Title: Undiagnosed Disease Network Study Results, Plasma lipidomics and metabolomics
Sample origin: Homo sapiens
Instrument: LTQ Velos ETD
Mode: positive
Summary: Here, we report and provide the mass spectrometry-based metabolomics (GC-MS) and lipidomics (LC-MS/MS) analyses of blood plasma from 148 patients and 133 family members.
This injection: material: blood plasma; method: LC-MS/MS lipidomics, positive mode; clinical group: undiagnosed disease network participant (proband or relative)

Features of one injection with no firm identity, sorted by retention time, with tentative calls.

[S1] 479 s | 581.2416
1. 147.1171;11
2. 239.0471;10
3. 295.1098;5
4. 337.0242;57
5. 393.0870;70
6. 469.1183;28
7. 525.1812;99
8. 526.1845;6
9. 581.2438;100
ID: Neutral losses: C4H8 to 525.1812. Fragments with one fitting formula: 147.1171 C11H15+. Tentative formulas, best first: C23H42NaO15+ (score 0.30, explains 87%).

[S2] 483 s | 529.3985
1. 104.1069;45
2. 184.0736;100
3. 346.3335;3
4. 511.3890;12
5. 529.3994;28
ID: Neutral losses: H2O to 511.3890. Tentative formulas, best first: C32H53N2O4+ (score 0.87, explains 90%). If right, neutral C32H52N2O4, [M+H]+. Under C32H53N2O4+: peaks explained: 511.3890 C32H51N2O3+, 104.1069 C5H14NO+.

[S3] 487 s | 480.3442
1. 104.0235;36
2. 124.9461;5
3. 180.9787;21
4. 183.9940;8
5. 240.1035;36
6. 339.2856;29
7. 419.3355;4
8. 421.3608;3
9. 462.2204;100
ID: Tentative composition C24H51NO6P+. A better scan would help confirm this.

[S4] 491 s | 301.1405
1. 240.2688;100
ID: The ion is C16H22NaO4+. This ion alone may not settle the call. Much of the strong signal is not assigned to this ion.

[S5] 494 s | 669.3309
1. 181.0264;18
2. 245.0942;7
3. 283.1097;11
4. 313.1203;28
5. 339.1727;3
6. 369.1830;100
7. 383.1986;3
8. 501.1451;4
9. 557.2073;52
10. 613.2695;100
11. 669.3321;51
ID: Neutral losses: C4H8 to 613.2695. Tentative formulas, best first: C34H55O9P2+ (score 0.24, explains 100%).

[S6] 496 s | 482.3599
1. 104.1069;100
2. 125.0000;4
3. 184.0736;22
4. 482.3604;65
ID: Probably LPC O-16:0, C24H52NO6P, as [M+H]+.
Peak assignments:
  104.1069 C5H14NO+
  184.0736 C5H15NO4P+
  482.3604 C24H53NO6P+ precursor

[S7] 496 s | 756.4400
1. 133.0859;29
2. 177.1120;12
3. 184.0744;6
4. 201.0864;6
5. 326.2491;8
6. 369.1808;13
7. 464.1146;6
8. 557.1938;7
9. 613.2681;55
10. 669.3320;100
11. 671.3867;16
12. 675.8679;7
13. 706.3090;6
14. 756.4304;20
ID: Fragments with one fitting formula: 133.0859 C6H13O3+. Often a marker: 133.0859 (polyethylene glycol unit); isomers are possible.

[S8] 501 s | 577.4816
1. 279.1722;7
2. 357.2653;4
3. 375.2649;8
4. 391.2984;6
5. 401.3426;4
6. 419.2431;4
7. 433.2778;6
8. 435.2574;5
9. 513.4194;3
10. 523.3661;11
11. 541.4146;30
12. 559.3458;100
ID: The ion is C36H65O5+. A better scan would help confirm this. Much of the strong signal is not assigned to this ion.

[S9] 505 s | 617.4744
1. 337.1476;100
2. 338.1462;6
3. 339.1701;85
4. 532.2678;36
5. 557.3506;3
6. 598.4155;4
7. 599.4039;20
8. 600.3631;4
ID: Tentative composition C36H66NaO6+. A better scan would help confirm this.

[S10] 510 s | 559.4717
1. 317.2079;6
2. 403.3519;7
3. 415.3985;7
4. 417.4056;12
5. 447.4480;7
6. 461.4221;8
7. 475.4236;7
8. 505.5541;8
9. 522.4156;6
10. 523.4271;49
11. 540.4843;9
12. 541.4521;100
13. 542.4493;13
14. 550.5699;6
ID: The ion is C36H63O4+. A better scan would help confirm this. Much of the strong signal is not assigned to this ion.

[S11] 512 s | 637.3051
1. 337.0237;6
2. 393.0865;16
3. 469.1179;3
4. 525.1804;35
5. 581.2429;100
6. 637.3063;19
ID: [M+H]+ of C33H50O8P2; best candidate, uncertain: CC(C)(C)c1ccc(OP2(=O)OCC3(CO2)COP(=O)(Oc2ccc(C(C)(C)C)cc2C(C)(C)C)OC3)c(C(C)(C)C)c1. A better scan would help confirm this.
Chance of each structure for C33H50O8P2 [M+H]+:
  CC(C)(C)c1ccc(OP2(=O)OCC3(CO2)COP(=O)(Oc2ccc(C(C)(C)C)cc2C(C)(C)C)OC3)c(C(C)(C)C)c1 (60%)
  something else (40%)
Peak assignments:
  337.0237 C11H15O8P2+
  393.0865 C15H23O8P2+
  525.1804 C25H35O8P2+ (C8H16 lost)
  581.2429 C29H43O8P2+ (C4H8 lost)
  637.3063 C33H51O8P2+ precursor

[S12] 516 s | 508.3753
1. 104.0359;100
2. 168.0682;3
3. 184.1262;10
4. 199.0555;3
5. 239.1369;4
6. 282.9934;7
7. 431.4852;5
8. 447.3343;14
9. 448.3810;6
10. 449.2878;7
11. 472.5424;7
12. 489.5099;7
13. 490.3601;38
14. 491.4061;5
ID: Tentative composition C26H55NO6P+. Much of the strong signal is not assigned to this ion.

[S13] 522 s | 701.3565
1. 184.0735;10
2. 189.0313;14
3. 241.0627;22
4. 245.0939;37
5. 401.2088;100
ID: Tentative composition C35H59O10P2+.
Peak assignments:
  184.0735 C9H12O4+•
  189.0313 C7H10O4P+
  241.0627 C11H14O4P+
  245.0939 C11H18O4P+
  401.2088 C20H34O6P+

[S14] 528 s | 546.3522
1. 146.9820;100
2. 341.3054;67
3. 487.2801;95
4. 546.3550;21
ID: Probably LPC 18:0, C26H54NO7P, as [M+Na]+.
Peak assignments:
  146.9820 C2H5NaO4P+
  341.3054 C21H41O3+
  487.2801 C23H45NaO7P+ (C3H9N lost)
  546.3550 C26H54NNaO7P+ precursor

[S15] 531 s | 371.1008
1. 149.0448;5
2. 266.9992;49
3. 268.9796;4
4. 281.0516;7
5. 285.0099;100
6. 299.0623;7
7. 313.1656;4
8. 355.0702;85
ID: Likely siloxane background ion. A better scan would help confirm this.

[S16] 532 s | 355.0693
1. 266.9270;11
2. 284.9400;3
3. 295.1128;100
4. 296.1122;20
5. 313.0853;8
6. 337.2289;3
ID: Likely siloxane background ion. A better scan would help confirm this.

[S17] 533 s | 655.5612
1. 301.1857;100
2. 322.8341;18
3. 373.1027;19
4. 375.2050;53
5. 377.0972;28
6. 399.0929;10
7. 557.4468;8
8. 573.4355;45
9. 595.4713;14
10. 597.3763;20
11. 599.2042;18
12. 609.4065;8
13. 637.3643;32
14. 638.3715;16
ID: Tentative composition C38H75N2O6+. A better scan would help confirm this.

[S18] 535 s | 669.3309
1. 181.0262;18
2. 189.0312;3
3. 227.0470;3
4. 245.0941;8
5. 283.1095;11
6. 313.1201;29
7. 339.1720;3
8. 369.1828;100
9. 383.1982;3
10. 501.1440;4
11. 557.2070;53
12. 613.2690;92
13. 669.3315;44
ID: Neutral losses: C4H8 to 613.2690. Tentative formulas, best first: C34H55O9P2+ (score 0.33, explains 100%).

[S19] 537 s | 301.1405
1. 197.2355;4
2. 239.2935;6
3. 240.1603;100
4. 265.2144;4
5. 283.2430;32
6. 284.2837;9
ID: Tentative composition C16H22NaO4+. A better scan would help confirm this. Much of the strong signal is not assigned to this ion.

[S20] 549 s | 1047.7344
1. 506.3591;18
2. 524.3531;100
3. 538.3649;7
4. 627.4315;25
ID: The ion is C52H109N2O14P2+. A better scan would help confirm this. Much of the strong signal is not assigned to this ion.

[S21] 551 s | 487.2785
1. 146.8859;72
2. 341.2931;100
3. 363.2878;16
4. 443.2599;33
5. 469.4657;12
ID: Tentative composition C23H45NaO7P+. A better scan would help confirm this.

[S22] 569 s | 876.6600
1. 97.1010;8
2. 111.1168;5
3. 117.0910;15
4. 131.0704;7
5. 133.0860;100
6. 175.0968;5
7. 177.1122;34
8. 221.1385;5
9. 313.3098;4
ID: C44H94NO15+; most likely C44H90O15 as [M+NH4]+. No structure assigned. Likely class: Organooxygen compounds.
Chance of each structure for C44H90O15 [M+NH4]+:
  CCCCCCCCCCCCCCCCOCCOCCOCCOCCOCCOCCOCCOCCOCCOCCOCCOCCOCCOCCO (48%)
  something else (52%)
Peak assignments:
  97.1010 C7H13+
  111.1168 C8H15+
  117.0910 C6H13O2+
  131.0704 C6H11O3+
  133.0860 C6H13O3+
  175.0968 C8H15O4+
  177.1122 C8H17O4+
  221.1385 C10H21O5+
  313.3098 C20H41O2+

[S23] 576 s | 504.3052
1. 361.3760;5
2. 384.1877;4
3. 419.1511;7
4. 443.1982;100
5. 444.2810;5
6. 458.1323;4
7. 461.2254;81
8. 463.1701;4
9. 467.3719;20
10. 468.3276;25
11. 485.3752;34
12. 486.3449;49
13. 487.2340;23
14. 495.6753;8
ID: The ion is C23H48NNaO7P+. A better scan would help confirm this. Much of the strong signal is not assigned to this ion.

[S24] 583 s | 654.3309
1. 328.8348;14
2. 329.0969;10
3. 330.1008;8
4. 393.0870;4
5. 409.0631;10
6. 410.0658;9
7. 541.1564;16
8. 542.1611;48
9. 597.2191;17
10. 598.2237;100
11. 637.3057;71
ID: Tentative composition C33H54NO8P2+. This spectrum alone may not be enough to confirm it. Much of the strong signal is not assigned to this ion.

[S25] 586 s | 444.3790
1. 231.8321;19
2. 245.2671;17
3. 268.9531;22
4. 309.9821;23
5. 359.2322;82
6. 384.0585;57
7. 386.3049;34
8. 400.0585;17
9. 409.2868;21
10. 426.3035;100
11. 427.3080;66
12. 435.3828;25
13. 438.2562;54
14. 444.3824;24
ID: Tentative composition C24H50N3O4+. A better scan would help confirm this. Much of the strong signal is not assigned to this ion.

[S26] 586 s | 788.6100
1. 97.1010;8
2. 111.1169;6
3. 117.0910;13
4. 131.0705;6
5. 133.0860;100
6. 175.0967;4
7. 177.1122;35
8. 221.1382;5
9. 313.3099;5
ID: Tentatively CCCCCCCCCCCCCCCCOCCOCCOCCOCCOCCOCCOCCOCCOCCOCCOCCOCCO or a related isomer (C40H82O13, [M+NH4]+).
Chance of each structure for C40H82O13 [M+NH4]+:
  CCCCCCCCCCCCCCCCOCCOCCOCCOCCOCCOCCOCCOCCOCCOCCOCCOCCO (58%)
  CCCCCCCCC(CCCCCC)COCCOCCOCCOCCOCCOCCOCCOCCOCCOCCOCCOCCO (4%)
  something else (38%)
Peak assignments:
  97.1010 C7H13+
  111.1169 C8H15+
  117.0910 C6H13O2+
  131.0705 C6H11O3+
  133.0860 C6H13O3+
  177.1122 C8H17O4+
  221.1382 C10H21O5+
  313.3099 C20H41O2+

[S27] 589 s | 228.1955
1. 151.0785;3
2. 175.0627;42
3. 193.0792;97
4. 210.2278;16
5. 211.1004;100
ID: Tentative composition C13H26NO2+. A better scan would help confirm this. Much of the strong signal is not assigned to this ion.

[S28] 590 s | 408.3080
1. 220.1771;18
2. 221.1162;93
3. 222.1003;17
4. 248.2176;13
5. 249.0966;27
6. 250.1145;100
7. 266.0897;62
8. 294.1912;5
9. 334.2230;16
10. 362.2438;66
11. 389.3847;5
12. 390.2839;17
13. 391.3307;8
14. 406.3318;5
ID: Tentative composition C22H43NNaO4+. This ion alone may not settle the call. Much of the strong signal is not assigned to this ion.

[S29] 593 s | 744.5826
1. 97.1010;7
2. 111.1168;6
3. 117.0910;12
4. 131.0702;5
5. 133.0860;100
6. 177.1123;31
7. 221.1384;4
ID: Tentatively CCCCCCCCCCCCCCCCOCCOCCOCCOCCOCCOCCOCCOCCOCCOCCOCCO or a related isomer (C38H78O12, [M+NH4]+).
Chance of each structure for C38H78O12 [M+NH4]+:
  CCCCCCCCCCCCCCCCOCCOCCOCCOCCOCCOCCOCCOCCOCCOCCOCCO (62%)
  something else (38%)
Peak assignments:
  97.1010 C7H13+
  111.1168 C8H15+
  117.0910 C6H13O2+
  131.0702 C6H11O3+
  133.0860 C6H13O3+
  177.1123 C8H17O4+
